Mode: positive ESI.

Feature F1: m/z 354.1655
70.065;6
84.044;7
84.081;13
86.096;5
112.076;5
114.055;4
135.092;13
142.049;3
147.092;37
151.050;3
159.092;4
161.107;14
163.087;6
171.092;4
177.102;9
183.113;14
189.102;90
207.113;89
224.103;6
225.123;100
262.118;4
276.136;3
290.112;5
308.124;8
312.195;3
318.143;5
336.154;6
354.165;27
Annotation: Tentative composition C16H24N3O6+. This scan alone may not settle the call. Confidence 0.79. It comes off at 2.1 min.
Annotated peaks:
m/z 70.065 C4H8N+
m/z 84.044 C4H6NO+
m/z 84.081 C5H10N+
m/z 86.096 C5H12N+
m/z 112.076 C6H10NO+
m/z 114.055 C5H8NO2+
m/z 135.092 C8H11N2+
m/z 147.092 C9H11N2+
m/z 161.107 C10H13N2+
m/z 163.087 C9H11N2O+
m/z 171.092 C11H11N2+
m/z 177.102 C10H13N2O+
m/z 183.113 C9H15N2O2+
m/z 189.102 C11H13N2O+
m/z 207.113 C11H15N2O2+
m/z 224.103 C10H14N3O3+
m/z 225.123 C11H17N2O3+
m/z 262.118 C13H16N3O3+
m/z 290.112 C14H16N3O4+
m/z 308.124 C14H18N3O5+
m/z 336.154 C16H22N3O5+
m/z 354.165 precursor

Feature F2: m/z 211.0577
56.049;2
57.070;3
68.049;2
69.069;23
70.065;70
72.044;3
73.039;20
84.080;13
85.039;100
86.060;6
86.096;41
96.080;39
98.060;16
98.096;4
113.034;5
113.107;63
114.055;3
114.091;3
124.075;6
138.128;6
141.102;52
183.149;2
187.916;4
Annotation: Low-mass fragments fit 85.039 C3H5N2O+, 73.039 C2H5N2O+, 69.069 C5H9+. Ranked ion formulas (unconfirmed): C6H15N2O2S2+ (score 0.24, explains 83%). It comes off at 2.1 min.

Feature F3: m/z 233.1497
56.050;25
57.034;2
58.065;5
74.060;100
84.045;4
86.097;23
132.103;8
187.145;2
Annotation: Ion C10H21N2O4+, likely [M+H]+ of C10H20N2O4; structure open. Likely class: Carboxylic acids and derivatives. Confidence 0.99. It comes off at 2.1 min.
Annotated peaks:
m/z 56.050 C3H6N+
m/z 58.065 C3H8N+
m/z 74.060 C3H8NO+
m/z 86.097 C5H12N+
m/z 132.103 C6H14NO2+
Ranked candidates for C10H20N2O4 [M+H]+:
Threonylleucine, CC(C)CC(NC(=O)C(N)C(C)O)C(=O)O (30%)
Thr-Ile, CCC(C)C(NC(=O)C(N)C(C)O)C(=O)O (10%)
not listed (60%)

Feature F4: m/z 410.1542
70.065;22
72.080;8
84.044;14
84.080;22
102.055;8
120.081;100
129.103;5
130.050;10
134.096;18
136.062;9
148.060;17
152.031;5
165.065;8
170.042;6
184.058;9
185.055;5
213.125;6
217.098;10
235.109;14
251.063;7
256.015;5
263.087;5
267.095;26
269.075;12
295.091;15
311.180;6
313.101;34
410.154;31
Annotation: Low-mass fragments fit 148.060 C5H10NO4+, 136.062 C5H6N5+, 134.096 C9H12N+, 130.050 C5H8NO3+, 120.081 C8H10N+, 102.055 C4H8NO2+, 84.080 C5H10N+, 84.044 C4H6NO+, 72.080 C4H10N+, 70.065 C4H8N+. Commonly read as 120.081 (phenylalanine immonium), 84.080 (lysine or pipecolate immonium), 70.065 (proline immonium), though other structures fit. It comes off at 2.1 min.

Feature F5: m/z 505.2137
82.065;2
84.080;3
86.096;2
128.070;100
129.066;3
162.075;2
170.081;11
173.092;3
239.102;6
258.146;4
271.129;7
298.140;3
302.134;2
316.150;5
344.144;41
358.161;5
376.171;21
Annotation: Tentative composition C20H33N4O11+. Confidence 0.66. It comes off at 2.1 min.
Annotated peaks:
m/z 128.070 C6H10NO2+
m/z 170.081 C8H12NO3+
m/z 239.102 C11H15N2O4+
m/z 271.129 C12H19N2O5+
m/z 316.150 C13H22N3O6+
m/z 344.144 C14H22N3O7+
m/z 358.161 C15H24N3O7+
m/z 376.171 C15H26N3O8+

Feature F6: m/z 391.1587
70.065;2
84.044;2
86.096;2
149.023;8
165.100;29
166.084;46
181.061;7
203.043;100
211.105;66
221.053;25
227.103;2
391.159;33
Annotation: Ion C16H24N4NaO6+, likely [M+Na]+ of C16H24N4O6; structure open. Likely class: Carboxylic acids and derivatives. Confidence 0.81. It comes off at 2.0 min.
Annotated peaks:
m/z 149.023 C8H5O3+
m/z 165.100 C7H14N2NaO+
m/z 166.084 C7H13NNaO2+
m/z 181.061 C8H9N2O3+
m/z 203.043 C8H8N2NaO3+
m/z 211.105 C8H16N2NaO3+
m/z 221.053 C8H10N2NaO4+
m/z 391.159 precursor

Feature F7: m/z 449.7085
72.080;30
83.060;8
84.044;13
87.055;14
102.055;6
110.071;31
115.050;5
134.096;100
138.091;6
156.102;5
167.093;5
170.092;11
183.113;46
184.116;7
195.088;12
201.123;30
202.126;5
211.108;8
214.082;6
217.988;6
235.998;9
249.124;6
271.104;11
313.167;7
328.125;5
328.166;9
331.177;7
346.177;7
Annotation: Low-mass fragments fit 170.092 C7H12N3O2+, 138.091 C8H12NO+, 134.096 C9H12N+, 115.050 C4H7N2O2+, 110.071 C5H8N3+, 102.055 C4H8NO2+, 87.055 C3H7N2O+, 84.044 C4H6NO+, 83.060 C4H7N2+, 72.080 C4H10N+. Commonly read as 110.071 (histidine immonium), though other structures fit. It comes off at 2.2 min.

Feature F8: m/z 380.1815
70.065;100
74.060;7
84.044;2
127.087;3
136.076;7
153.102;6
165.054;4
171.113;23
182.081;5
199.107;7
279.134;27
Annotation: [M+H]+ of C18H25N3O6; a weak lead is Thr-Pro-Tyr, CC(O)C(N)C(=O)N1CCCC1C(=O)NC(Cc1ccc(O)cc1)C(=O)O or something close to it. Confidence 0.53. It comes off at 2.1 min.
Annotated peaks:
m/z 70.065 C4H8N+
m/z 74.060 C3H8NO+
m/z 136.076 C8H10NO+
m/z 153.102 C8H13N2O+
m/z 171.113 C8H15N2O2+
m/z 182.081 C9H12NO3+
m/z 199.107 C9H15N2O3+
m/z 279.134 C14H19N2O4+
Ranked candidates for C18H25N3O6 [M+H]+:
Thr-Pro-Tyr, CC(O)C(N)C(=O)N1CCCC1C(=O)NC(Cc1ccc(O)cc1)C(=O)O (53%)
not listed (47%)

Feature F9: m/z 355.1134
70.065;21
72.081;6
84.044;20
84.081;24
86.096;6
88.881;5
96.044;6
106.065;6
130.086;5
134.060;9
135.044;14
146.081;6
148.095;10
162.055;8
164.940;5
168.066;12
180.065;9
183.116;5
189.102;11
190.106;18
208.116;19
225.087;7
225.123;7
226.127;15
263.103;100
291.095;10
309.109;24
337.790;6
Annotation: Ion C15H19N2O8+, likely [M+H]+ of C15H18N2O8; structure open. Likely class: Carboxylic acids and derivatives. Confidence 0.88. It comes off at 2.1 min.
Annotated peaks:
m/z 70.065 C4H8N+
m/z 72.081 C4H10N+
m/z 84.044 C4H6NO+
m/z 84.081 C5H10N+
m/z 86.096 C5H12N+
m/z 96.044 C5H6NO+
m/z 106.065 C7H8N+
m/z 130.086 C6H12NO2+
m/z 134.060 C8H8NO+
m/z 135.044 C8H7O2+
m/z 146.081 C6H12NO3+
m/z 162.055 C9H8NO2+
m/z 168.066 C8H10NO3+
m/z 180.065 C9H10NO3+
m/z 183.116 C14H15+
m/z 189.102 C11H13N2O+
m/z 225.087 C10H13N2O4+
m/z 225.123 C11H17N2O3+
m/z 263.103 C13H15N2O4+

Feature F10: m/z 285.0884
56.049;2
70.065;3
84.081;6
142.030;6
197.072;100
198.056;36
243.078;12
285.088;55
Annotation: Tentatively 2-acetamido-4-(2-acetamidoethylsulfanyl)butanoic acid, CC(=O)NCCSCCC(NC(C)=O)C(=O)O (C10H18N2O4S, [M+Na]+). Another ion of the same compound would help confirm this. Confidence 0.65. It comes off at 2.0 min.
Annotated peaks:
m/z 84.081 C5H10N+
m/z 142.030 C4H9NNaOS+
m/z 197.072 C7H14N2NaOS+
m/z 198.056 C7H13NNaO2S+
m/z 243.078 C8H16N2NaO3S+
m/z 285.088 precursor

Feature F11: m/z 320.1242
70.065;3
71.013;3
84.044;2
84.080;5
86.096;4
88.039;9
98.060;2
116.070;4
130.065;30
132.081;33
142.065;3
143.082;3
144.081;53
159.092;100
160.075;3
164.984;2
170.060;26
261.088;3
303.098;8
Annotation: [M+H]+ of C15H17N3O5; probably Tryptophyl-Aspartate, NC(Cc1c[nH]c2ccccc12)C(=O)NC(CC(=O)O)C(=O)O or a near isomer. Likely class: Carboxylic acids and derivatives. Confidence 0.70. It comes off at 2.2 min.
Annotated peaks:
m/z 84.080 C5H10N+
m/z 88.039 C3H6NO2+
m/z 130.065 C9H8N+
m/z 132.081 C9H10N+
m/z 144.081 C10H10N+
m/z 159.092 C10H11N2+
m/z 170.060 C11H8NO+
m/z 303.098 C15H15N2O5+
Ranked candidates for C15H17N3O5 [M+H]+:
Tryptophyl-Aspartate, NC(Cc1c[nH]c2ccccc12)C(=O)NC(CC(=O)O)C(=O)O (70%)
not listed (30%)

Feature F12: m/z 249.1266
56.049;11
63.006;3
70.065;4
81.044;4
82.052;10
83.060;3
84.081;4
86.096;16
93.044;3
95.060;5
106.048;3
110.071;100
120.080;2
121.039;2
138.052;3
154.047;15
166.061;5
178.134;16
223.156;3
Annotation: Composition C10H21N2O3S+; not identified further. This scan alone may not settle the call. Some main peaks are unassigned, so the spectrum may be mixed. It comes off at 2.1 min.

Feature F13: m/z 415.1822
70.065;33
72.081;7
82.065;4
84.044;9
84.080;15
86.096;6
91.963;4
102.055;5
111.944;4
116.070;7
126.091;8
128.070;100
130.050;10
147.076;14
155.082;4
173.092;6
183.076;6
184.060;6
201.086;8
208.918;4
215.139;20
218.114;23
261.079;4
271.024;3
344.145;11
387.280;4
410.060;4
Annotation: Tentative composition C17H27N4O8+. Confidence 0.51. It comes off at 2.1 min.
Annotated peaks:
m/z 70.065 C4H8N+
m/z 72.081 C4H10N+
m/z 82.065 C5H8N+
m/z 84.044 C4H6NO+
m/z 84.080 C5H10N+
m/z 86.096 C5H12N+
m/z 102.055 C4H8NO2+
m/z 116.070 C5H10NO2+
m/z 126.091 C7H12NO+
m/z 128.070 C6H10NO2+
m/z 130.050 C5H8NO3+
m/z 147.076 C5H11N2O3+
m/z 155.082 C7H11N2O2+
m/z 173.092 C7H13N2O3+
m/z 183.076 C8H11N2O3+
m/z 184.060 C8H10NO4+
m/z 201.086 C8H13N2O4+
m/z 215.139 C10H19N2O3+
m/z 218.114 C8H16N3O4+
m/z 344.145 C14H22N3O7+

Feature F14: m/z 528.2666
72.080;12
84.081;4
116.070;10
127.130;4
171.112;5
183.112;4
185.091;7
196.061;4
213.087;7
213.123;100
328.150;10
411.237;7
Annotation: Ion C23H38N5O9+, likely [M+H]+ of C23H37N5O9; structure open. Confidence 0.86. It comes off at 2.1 min.
Annotated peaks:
m/z 72.080 C4H10N+
m/z 116.070 C5H10NO2+
m/z 171.112 C8H15N2O2+
m/z 185.091 C8H13N2O3+
m/z 213.087 C9H13N2O4+
m/z 213.123 C10H17N2O3+
m/z 328.150 C14H22N3O6+

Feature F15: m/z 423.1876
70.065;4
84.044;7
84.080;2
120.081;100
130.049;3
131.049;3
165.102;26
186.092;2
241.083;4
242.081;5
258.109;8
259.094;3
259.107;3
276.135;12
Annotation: [M+H]+ of C19H26N4O7; probably Phe-Gln-Glu, NC(=O)CCC(NC(=O)C(N)Cc1ccccc1)C(=O)NC(CCC(=O)O)C(=O)O or a near isomer. Likely class: Polypeptides. Confidence 0.70. It comes off at 2.1 min.
Annotated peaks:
m/z 84.044 C4H6NO+
m/z 120.081 C8H10N+
m/z 165.102 C9H13N2O+
m/z 242.081 C14H12NO3+
m/z 258.109 C10H16N3O5+
m/z 276.135 C14H18N3O3+
Ranked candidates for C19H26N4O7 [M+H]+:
Phe-Gln-Glu, NC(=O)CCC(NC(=O)C(N)Cc1ccccc1)C(=O)NC(CCC(=O)O)C(=O)O (70%)
not listed (30%)

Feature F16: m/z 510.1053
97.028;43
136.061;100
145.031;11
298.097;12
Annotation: Ion C16H25N5O10PS+, likely [M+H]+ of C16H24N5O10PS; structure open. Likely class: Purine nucleotides. Confidence 0.83. It comes off at 2.1 min.
Annotated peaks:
m/z 97.028 C5H5O2+
m/z 136.061 C5H6N5+
m/z 145.031 C6H9O2S+
Ranked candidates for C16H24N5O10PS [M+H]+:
CSCC1OC(n2cnc3c(=N)n(C4OC(COP(=O)(O)O)C(O)C4O)cnc32)C(O)C1O (in silico) (11%)
not listed (89%)

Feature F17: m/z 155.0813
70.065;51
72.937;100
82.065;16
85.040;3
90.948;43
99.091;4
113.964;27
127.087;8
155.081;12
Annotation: Tentative composition C7H11N2O2+. Some main peaks are unassigned, so the spectrum may be mixed. It comes off at 2.2 min.

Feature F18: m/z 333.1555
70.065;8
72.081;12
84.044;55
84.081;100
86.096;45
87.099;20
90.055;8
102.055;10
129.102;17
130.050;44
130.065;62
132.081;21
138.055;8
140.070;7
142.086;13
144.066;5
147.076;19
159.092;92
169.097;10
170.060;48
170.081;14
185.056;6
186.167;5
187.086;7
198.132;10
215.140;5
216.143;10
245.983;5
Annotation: [M+H]+ of C16H20N4O4; a weak lead is tryptophylglutamine, NC(=O)CCC(NC(=O)C(N)Cc1c[nH]c2ccccc12)C(=O)O or something close to it. Confidence 0.55. It comes off at 2.1 min.
Annotated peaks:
m/z 70.065 C4H8N+
m/z 72.081 C4H10N+
m/z 84.044 C4H6NO+
m/z 84.081 C5H10N+
m/z 86.096 C5H12N+
m/z 90.055 C3H8NO2+
m/z 102.055 C4H8NO2+
m/z 129.102 C6H13N2O+
m/z 130.050 C5H8NO3+
m/z 130.065 C9H8N+
m/z 132.081 C9H10N+
m/z 138.055 C7H8NO2+
m/z 140.070 C7H10NO2+
m/z 142.086 C7H12NO2+
m/z 144.066 C6H10NO3+
m/z 147.076 C5H11N2O3+
m/z 159.092 C10H11N2+
m/z 169.097 C8H13N2O2+
m/z 170.060 C11H8NO+
m/z 170.081 C8H12NO3+
m/z 185.056 C7H9N2O4+
m/z 187.086 C11H11N2O+
Ranked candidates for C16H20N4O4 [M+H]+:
tryptophylglutamine, NC(=O)CCC(NC(=O)C(N)Cc1c[nH]c2ccccc12)C(=O)O (55%)
not listed (45%)

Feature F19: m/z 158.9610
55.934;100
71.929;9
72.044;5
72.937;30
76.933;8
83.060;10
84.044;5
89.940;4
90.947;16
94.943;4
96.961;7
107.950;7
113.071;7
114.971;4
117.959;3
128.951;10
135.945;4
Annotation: Reads as inorganic or metal-containing ion. Confidence 0.80. It comes off at 2.1 min.

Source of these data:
Species: Amycolatopsis japonicum
MS platform: Orbitrap ID-X
Preparation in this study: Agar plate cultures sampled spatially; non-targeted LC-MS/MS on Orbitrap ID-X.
Genotype: EDDS gene deletion mutant
Setting: agar plate
Data set: Spatial Metabolomics of Amycolatopsis japonicum and different soil strain interactions
